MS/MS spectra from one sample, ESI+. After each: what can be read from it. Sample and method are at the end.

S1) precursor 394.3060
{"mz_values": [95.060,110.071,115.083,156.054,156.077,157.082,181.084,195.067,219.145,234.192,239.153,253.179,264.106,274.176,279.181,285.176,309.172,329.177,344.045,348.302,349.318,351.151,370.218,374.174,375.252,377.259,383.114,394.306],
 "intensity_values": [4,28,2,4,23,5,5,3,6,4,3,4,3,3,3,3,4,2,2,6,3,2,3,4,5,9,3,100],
 "ion": ["C5H7N2+","C5H8N3+","","","C6H10N3O2+","","","","","","","C15H25O3+","","","","","","","","C21H38N3O+ loss of CH2O2","","","","","","","","C22H40N3O3+ (precursor)"]}
Annotation: [M+H]+ of C22H39N3O3; a weak lead is C16:0 N-Acyl Histidine, CCCCCCCCCCCCCCCC(=O)NC(Cc1cnc[nH]1)C(=O)O or something close to it. Likely class: Carboxylic acids and derivatives. Confidence 0.58. Elutes at 5.6 min.
Chance of each structure for C22H39N3O3 [M+H]+: C16:0 N-Acyl Histidine, CCCCCCCCCCCCCCCC(=O)NC(Cc1cnc[nH]1)C(=O)O: 9%; something else: 91%

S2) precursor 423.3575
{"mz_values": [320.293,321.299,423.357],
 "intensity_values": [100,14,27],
 "ion": ["C21H38NO+","","C25H47N2O3+ (precursor)"]}
Annotation: Ion formula probably C25H47N2O3+. A better scan would help confirm this. Confidence 0.74. Elutes at 5.6 min.
Chance of each structure: CCCCCCC(O)CC=CCCCCCCCC(=O)NCCC[N+](C)(C)CC(=O)[O-] as [M+H-H2O]+: 27%; CCCCCC=CCC=CCCCCCCCC(=O)NCCC[N+](C)(C)CC(=O)[O-] as [M+H]+: 6%; something else: 67%

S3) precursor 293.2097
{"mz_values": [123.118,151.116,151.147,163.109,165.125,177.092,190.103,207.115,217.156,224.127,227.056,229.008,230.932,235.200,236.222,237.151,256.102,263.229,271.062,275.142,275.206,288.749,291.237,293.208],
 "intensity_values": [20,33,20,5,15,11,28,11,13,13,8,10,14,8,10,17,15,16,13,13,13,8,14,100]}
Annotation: Composition C18H29O3+; not identified further. A better scan would help confirm this. Much of the strong signal is not assigned to this ion. Elutes at 5.6 min.

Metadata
Organism: Homo sapiens
Mass spectrometer: maXis
Preparation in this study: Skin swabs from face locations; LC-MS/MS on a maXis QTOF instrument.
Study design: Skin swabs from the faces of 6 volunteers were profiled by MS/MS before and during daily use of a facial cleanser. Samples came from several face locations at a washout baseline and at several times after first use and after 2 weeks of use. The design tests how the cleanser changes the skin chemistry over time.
Sample: time: day 14, 84 hours after use; material: facial skin swab; treatment: Colgate facial cleanser
Data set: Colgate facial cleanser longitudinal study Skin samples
Tags: Facial cleanser, skin, temporal
